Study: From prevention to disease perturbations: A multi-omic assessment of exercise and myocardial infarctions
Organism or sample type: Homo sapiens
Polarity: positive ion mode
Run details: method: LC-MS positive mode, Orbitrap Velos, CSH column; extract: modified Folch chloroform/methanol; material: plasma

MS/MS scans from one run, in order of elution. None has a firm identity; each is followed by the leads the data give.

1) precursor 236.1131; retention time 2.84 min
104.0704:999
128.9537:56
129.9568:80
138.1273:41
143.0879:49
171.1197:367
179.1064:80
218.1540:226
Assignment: Neutral losses: C5H8O4 to 104.0704. Fragments with one fitting formula: 104.0704 C4H10NO2+.

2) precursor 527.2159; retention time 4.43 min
127.0154:608 C2H8O4P+
179.0468:110 C6H12O4P+
189.0311:205 C7H10O4P+
197.0574:178 C6H14O5P+
227.0680:999 C7H16O6P+
241.0625:233 C11H14O4P+
245.0938:513 C11H18O4P+
401.2085:911 C20H34O6P+ loss of C2H7O4P
Assignment: C22H41O10P2+; most likely C22H40O10P2 as [M+H]+. No structure assigned.
Candidates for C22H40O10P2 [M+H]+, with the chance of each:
  COP(=O)(OC)OCC(CO)(CO)COP(=O)(OC)Oc1ccc(C(C)(C)C)cc1C(C)(C)C (in silico), p=0.14
  something else, p=0.86

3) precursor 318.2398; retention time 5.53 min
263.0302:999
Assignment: Best ion formula, uncertain: C18H33NNaO2+. Another ion of the same compound would help confirm this. Much of the strong signal is not assigned to this ion.

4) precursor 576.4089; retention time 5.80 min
121.0647:265 C8H9O+
131.0702:51 C6H11O3+
133.0858:983 C6H13O3+
147.0805:147 C10H11O+
149.0961:43 C10H13O+
165.0910:424 C10H13O2+
167.1068:40 C10H15O2+
177.1120:261 C8H17O4+
191.1065:65 C12H15O2+
209.1171:184 C12H17O3+
221.1384:45 C10H21O5+
233.1899:483 C16H25O+
259.2055:74 C18H27O+
277.2161:999 C18H29O2+
321.2422:106
447.2585:149 C22H39O9+ loss of C8H19N
559.3840:86 C30H55O9+ loss of NH3
Assignment: Tentatively Anapoe-X-114, CC(C)(C)CC(C)(C)c1ccc(OCCOCCOCCOCCOCCOCCOCCOCCO)cc1 (C30H54O9, [M+NH4]+).
Candidates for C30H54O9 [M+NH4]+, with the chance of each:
  Anapoe-X-114, CC(C)(C)CC(C)(C)c1ccc(OCCOCCOCCOCCOCCOCCOCCOCCO)cc1, p=0.61
  something else, p=0.39

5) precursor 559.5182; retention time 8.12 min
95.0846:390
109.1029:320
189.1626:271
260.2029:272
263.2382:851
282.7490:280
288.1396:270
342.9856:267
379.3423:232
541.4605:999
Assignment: Best ion formula, uncertain: C36H67N2O2+. A better scan would help confirm this.

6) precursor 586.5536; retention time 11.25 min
303.2679:999 C21H35O+
303.7696:283
444.9120:451
445.4133:231
Assignment: Best ion formula, uncertain: C39H72NO2+.
Candidates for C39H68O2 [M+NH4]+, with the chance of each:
  CCCCCCCCCC(=O)OC1CCC2(C)C(=CCC3C2CCC2(C)C(C(C)CCC(CC)C(C)C)CCC32)C1, p=0.30
  CCCCCCCCCCCC(=O)OC1CCC2(C)C(=CCC3C2CCC2(C)C(C(C)CCCC(C)C)CCC32)C1, p=0.04
  something else, p=0.66

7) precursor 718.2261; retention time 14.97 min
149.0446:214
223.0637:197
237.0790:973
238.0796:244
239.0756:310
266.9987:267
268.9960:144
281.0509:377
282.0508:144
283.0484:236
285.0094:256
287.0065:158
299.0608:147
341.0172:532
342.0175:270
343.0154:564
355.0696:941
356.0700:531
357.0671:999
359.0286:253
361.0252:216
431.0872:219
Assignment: Fragments with one fitting formula: 149.0446 C5H9O5+.

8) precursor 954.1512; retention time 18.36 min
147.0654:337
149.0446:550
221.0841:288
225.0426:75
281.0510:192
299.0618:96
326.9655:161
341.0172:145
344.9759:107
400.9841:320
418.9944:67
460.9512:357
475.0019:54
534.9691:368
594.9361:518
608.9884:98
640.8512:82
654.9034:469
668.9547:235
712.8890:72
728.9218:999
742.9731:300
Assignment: Fragments with one fitting formula: 149.0446 C5H9O5+, 147.0654 C6H11O4+.

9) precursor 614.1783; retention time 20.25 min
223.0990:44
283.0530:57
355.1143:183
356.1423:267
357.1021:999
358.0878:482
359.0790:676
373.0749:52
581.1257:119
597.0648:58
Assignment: Ranked ion formulas (unconfirmed): C29H32N3O10S+ (score 0.10, explains 84%).

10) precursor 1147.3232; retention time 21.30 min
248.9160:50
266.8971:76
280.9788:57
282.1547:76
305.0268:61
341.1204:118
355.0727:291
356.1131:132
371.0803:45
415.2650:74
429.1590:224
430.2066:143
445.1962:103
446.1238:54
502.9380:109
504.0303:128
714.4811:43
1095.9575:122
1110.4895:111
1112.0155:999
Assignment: Best ion formula, uncertain: C54H60NaO26+.

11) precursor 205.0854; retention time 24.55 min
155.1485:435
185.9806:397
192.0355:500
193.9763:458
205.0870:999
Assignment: Best ion formula, uncertain: C12H13O3+.

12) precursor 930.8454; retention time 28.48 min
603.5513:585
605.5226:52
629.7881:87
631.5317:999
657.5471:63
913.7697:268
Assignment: The ion is C59H112NO6+.

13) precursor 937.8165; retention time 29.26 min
597.5280:257
599.6496:53 C43H83+
603.5951:79
605.5797:53
606.5995:78
607.6266:94
625.5737:772 C39H77O5+
626.5739:51
627.6054:262
629.6520:50
631.7231:51
633.6543:131 C43H85O2+
634.6407:67
635.6335:126 C42H83O3+
636.6580:74
637.6792:63
653.6248:649 C45H81O2+
654.6711:47
655.6398:999 C45H83O2+
656.6913:74
657.6379:354 C41H85O5+
681.6318:318
Assignment: C59H110NaO6+; most likely C59H110O6 as [M+Na]+. No structure assigned. A better scan would help confirm this.
